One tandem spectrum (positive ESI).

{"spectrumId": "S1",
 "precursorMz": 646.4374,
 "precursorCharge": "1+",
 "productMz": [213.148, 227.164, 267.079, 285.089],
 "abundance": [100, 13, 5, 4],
 "annotation": ["C12H21O3+", "C13H23O3+", "", ""]}
Tentative composition C30H64NO13+. This spectrum alone may not be enough to confirm it. (p = 0.56). Retention 8.0 min.
Candidates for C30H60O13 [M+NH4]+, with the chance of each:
- CCCCCCCC(=O)OCCOCCOCCOCCOCCOCCOCCOCCOCCOCCOCCO 38%
- CCCCC(CC)C(=O)OCCOCCOCCOCCOCCOCCOCCOCCOCCOCCOCCO 4%
- none of these 58%

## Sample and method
Source given for the study: environmental samples
Instrument: LTQ Orbitrap Elite
Latitude and longitude as deposited: 32.58 N, 117.13 W
Site: Imperial Beach
Setting: surf zone
Material: seawater or river water
Method: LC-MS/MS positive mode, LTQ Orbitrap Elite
Extract: PPL solid-phase extraction
Project: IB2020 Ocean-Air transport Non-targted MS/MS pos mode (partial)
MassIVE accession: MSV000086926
